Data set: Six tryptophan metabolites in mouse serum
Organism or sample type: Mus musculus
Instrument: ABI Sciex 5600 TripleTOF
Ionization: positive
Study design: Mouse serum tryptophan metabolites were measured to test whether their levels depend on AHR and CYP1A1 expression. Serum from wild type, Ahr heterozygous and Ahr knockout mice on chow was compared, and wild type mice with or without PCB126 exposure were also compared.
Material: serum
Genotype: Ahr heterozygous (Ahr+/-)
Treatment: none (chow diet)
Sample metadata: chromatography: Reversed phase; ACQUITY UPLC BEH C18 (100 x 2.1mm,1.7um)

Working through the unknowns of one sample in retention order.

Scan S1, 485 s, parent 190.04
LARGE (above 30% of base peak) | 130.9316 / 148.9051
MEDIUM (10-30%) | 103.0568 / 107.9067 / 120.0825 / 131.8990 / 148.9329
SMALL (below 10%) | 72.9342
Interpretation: Likely inorganic or metal-containing ion. This scan alone may not settle the call. (p = 0.78)

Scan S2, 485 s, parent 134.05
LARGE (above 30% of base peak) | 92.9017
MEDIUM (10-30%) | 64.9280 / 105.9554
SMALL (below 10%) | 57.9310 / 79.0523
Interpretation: Likely inorganic or metal-containing ion. (p = 0.80)

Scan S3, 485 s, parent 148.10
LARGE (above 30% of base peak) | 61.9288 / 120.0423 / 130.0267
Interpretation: Likely inorganic or metal-containing ion. This scan alone may not settle the call. (p = 0.78)

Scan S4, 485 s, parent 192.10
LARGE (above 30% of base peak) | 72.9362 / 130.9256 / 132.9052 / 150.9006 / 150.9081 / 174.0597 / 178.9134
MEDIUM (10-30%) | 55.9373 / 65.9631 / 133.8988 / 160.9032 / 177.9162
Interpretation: Likely inorganic or metal-containing ion. This scan alone may not settle the call. (p = 0.78)

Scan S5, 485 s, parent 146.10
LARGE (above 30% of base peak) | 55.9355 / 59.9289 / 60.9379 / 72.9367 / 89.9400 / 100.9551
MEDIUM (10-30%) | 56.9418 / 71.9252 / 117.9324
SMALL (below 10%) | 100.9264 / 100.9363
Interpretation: Likely inorganic or metal-containing ion. (p = 0.80)

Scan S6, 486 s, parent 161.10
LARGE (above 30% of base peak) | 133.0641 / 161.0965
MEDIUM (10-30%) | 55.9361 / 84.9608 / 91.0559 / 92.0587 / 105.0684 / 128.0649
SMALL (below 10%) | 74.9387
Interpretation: Likely inorganic or metal-containing ion. This scan alone may not settle the call. (p = 0.78)

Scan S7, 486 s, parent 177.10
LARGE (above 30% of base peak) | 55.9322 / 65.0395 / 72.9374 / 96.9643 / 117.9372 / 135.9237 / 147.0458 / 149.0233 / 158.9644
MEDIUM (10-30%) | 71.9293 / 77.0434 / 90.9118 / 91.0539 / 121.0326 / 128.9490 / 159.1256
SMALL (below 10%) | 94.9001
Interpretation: Likely inorganic or metal-containing ion. This scan alone may not settle the call. (p = 0.78)

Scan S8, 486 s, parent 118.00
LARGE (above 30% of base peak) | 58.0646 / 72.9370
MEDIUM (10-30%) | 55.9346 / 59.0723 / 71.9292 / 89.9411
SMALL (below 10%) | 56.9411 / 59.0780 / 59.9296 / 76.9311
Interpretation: Likely inorganic or metal-containing ion. (p = 0.80)

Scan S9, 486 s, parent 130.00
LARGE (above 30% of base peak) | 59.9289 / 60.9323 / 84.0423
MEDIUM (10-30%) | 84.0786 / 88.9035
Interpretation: Likely inorganic or metal-containing ion. This scan alone may not settle the call. (p = 0.78)

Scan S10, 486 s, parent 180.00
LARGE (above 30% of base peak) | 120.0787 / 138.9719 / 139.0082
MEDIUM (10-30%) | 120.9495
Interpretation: Likely inorganic or metal-containing ion. This scan alone may not settle the call. (p = 0.78)

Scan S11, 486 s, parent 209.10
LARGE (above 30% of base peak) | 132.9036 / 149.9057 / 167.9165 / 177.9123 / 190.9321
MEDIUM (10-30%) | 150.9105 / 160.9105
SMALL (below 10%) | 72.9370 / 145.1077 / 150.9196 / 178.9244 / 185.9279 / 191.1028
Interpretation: Likely inorganic or metal-containing ion. (p = 0.80)

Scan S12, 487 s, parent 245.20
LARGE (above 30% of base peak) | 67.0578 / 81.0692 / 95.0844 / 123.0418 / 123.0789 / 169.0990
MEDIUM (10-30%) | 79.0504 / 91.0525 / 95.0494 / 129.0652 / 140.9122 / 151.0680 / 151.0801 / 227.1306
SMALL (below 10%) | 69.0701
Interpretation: Likely inorganic or metal-containing ion. This scan alone may not settle the call. (p = 0.78)

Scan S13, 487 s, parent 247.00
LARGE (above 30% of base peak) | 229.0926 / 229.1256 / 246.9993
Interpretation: Likely inorganic or metal-containing ion. This scan alone may not settle the call. (p = 0.78)

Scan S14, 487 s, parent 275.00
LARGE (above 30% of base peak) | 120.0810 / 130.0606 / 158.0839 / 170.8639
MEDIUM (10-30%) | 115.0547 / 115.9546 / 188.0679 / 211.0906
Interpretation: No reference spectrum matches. Formula: undetermined.

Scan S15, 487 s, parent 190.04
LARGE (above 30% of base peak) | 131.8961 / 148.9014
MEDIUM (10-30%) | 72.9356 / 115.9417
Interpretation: Likely inorganic or metal-containing ion. This scan alone may not settle the call. (p = 0.78)
